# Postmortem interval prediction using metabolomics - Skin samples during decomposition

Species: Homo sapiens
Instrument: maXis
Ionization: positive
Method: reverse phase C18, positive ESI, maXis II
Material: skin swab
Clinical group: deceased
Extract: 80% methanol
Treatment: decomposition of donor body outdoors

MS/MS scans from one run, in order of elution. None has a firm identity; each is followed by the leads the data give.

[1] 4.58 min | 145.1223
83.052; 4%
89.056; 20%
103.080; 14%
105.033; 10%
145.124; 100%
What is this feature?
The ion is C8H17O2+. This scan alone may not settle the call.

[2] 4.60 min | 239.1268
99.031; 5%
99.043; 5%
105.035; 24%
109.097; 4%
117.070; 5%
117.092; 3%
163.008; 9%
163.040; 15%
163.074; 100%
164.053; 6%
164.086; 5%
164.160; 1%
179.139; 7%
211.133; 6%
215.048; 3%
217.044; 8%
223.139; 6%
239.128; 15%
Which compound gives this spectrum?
C13H19O4+; most likely C13H18O4 as [M+H]+. No structure assigned. This scan alone may not settle the call.
Peaks:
  239.128 C13H19O4+ (precursor)
  211.133 C12H19O3+ (CO lost)
  163.074 C10H11O2+ (C3H8O2 lost)
  117.070 C9H9+
  105.035 C7H5O+
  99.043 C5H7O2+
Chance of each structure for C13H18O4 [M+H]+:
  17% 1-(2-hydroxypropoxy)propan-2-yl benzoate, CC(O)COCC(C)OC(=O)c1ccccc1
  8% 1-(1-hydroxypropan-2-yloxy)propan-2-yl benzoate, CC(CO)OCC(C)OC(=O)c1ccccc1
  8% 2-(2-hydroxypropoxy)propyl benzoate, CC(O)COC(C)COC(=O)c1ccccc1
  5% 3-(3-hydroxypropoxy)propyl benzoate, O=C(OCCCOCCCO)c1ccccc1
  4% 2-(1-hydroxypropan-2-yloxy)propyl benzoate, CC(CO)OC(C)COC(=O)c1ccccc1
  58% not listed

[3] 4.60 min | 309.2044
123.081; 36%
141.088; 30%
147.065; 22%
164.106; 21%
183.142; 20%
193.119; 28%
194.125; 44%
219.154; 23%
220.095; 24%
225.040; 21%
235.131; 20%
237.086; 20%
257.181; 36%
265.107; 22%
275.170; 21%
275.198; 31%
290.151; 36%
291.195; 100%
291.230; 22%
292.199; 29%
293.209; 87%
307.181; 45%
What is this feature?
Precursor loses H2O to 291.195.
